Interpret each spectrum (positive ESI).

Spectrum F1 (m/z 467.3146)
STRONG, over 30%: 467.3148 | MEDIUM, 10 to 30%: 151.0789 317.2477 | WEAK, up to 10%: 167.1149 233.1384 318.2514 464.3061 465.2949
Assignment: Tentative composition C28H44NaO4+. A better scan would help confirm this. It comes off at 7.3 min.

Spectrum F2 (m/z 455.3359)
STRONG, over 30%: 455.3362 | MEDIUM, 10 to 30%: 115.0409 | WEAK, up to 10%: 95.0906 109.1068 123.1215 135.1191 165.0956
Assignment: Tentative composition C24H48NaO6+. A better scan would help confirm this. It comes off at 7.3 min.

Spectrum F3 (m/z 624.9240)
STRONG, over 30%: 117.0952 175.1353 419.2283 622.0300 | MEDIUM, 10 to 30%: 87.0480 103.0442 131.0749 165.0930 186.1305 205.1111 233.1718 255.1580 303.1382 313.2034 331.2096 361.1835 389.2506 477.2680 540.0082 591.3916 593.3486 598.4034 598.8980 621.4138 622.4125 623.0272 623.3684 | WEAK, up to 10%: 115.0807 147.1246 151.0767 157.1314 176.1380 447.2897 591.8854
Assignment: Not annotated. It comes off at 7.8 min.

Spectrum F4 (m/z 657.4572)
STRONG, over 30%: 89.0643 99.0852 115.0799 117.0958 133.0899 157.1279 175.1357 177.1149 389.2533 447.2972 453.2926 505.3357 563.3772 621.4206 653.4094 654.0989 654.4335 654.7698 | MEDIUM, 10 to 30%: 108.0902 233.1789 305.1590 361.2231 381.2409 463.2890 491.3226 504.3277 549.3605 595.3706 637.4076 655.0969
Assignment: Tentative composition C34H66NaO10+. This spectrum alone may not be enough to confirm it. Much of the strong signal is not assigned to this ion. It comes off at 9.6 min.

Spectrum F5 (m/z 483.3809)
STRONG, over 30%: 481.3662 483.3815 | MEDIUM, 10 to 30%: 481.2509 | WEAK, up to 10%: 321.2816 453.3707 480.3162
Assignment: Tentative composition C30H52NaO3+. A better scan would help confirm this. It comes off at 8.1 min.

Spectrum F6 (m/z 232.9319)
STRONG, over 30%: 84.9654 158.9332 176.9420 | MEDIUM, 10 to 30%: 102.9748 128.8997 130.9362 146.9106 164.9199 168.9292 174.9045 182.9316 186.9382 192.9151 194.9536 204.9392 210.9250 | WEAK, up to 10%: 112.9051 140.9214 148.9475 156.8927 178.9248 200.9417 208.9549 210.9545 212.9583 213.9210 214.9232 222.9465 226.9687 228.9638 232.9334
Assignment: Likely inorganic or metal-containing ion. It comes off at 12.5 min.

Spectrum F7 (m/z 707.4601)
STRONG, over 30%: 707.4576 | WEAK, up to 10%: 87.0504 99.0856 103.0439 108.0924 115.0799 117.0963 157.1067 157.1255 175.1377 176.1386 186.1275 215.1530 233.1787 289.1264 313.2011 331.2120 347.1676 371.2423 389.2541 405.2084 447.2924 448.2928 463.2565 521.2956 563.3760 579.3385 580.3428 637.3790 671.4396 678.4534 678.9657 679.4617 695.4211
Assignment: Tentative composition C34H68NaO13+. A better scan would help confirm this. It comes off at 8.1 min.

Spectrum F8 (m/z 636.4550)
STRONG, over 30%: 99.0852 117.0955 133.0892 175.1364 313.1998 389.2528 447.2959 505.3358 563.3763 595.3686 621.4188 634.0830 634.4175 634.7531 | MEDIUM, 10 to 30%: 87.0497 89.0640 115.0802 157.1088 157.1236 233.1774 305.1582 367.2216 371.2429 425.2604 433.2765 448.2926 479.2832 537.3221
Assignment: No annotation. It comes off at 9.4 min.

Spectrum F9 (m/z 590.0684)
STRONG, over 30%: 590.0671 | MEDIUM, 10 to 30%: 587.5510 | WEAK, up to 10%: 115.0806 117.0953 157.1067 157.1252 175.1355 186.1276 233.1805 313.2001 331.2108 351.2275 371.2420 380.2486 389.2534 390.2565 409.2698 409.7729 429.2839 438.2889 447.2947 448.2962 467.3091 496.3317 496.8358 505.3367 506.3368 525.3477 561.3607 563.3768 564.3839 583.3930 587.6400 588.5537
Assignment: Likely inorganic or metal-containing ion. A better scan would help confirm this. It comes off at 10.0 min.

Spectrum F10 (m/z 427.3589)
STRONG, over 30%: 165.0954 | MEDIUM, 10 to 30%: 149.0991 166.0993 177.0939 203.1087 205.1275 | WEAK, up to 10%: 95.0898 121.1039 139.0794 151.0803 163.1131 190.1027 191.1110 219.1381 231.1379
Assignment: Tentative composition C29H47O2+. A better scan would help confirm this. Much of the strong signal is not assigned to this ion. It comes off at 8.3 min.

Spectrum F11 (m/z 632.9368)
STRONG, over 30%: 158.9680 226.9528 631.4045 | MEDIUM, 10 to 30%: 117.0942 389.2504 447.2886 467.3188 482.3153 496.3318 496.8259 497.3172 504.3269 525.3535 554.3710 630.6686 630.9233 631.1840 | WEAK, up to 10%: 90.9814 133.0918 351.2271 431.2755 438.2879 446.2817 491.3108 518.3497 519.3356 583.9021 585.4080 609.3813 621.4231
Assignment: Likely inorganic or metal-containing ion. A better scan would help confirm this. It comes off at 11.8 min.

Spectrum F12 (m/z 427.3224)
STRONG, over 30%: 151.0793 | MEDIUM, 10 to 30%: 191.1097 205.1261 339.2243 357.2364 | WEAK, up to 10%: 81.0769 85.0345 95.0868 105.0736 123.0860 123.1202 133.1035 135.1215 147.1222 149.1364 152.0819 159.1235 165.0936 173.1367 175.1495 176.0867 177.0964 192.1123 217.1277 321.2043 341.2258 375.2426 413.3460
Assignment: Tentative composition C28H43O3+. Much of the strong signal is not assigned to this ion. It comes off at 7.3 min.

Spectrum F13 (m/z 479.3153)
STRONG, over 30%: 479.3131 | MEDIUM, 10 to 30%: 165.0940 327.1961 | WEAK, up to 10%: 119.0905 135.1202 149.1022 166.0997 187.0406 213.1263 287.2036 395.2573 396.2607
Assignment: Ion C29H44NaO4+, likely [M+Na]+ of C29H44O4; structure open. It comes off at 7.6 min.

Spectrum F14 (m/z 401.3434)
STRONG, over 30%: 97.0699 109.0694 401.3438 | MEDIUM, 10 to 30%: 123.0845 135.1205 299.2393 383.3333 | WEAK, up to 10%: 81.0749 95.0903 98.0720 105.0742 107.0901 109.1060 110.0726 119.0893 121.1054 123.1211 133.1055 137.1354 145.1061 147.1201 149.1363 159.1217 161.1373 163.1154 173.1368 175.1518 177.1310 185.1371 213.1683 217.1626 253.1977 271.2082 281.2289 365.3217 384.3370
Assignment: Composition C27H45O2+; not identified further. A better scan would help confirm this. Much of the strong signal is not assigned to this ion. It comes off at 8.2 min.

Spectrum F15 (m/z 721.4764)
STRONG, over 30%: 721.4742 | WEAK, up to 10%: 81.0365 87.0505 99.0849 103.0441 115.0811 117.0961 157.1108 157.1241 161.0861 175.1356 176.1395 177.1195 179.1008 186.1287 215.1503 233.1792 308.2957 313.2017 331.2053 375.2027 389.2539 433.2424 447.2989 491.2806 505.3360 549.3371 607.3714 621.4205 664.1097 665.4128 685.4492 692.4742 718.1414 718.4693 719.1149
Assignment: Precursor loses C4H8 to 665.4128. It comes off at 8.6 min.

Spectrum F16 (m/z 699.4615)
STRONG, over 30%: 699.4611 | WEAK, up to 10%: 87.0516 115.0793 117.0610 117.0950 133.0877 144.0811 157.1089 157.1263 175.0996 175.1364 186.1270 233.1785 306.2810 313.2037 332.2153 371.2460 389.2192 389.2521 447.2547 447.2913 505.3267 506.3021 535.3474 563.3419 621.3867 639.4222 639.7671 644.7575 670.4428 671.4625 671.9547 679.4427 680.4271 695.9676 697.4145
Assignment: Unassigned. It comes off at 8.6 min.

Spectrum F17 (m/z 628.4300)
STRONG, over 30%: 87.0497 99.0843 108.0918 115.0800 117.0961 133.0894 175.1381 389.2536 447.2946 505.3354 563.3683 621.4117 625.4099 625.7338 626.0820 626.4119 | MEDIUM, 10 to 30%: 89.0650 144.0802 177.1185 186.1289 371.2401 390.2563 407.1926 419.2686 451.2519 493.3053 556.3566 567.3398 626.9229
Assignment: Likely siloxane background ion. A better scan would help confirm this. It comes off at 9.0 min.

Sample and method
Organism or sample type: Mus musculus
Acquired on: impact
Latitude and longitude as deposited: 32.84 N, 117.26 W
Extract: 50% methanol
Treatment: uninfected control
Method: LC-MS C18 positive ESI, maXis Impact
Material: feces
Health: healthy
Time: day 7 post-infection
Infection phase: post
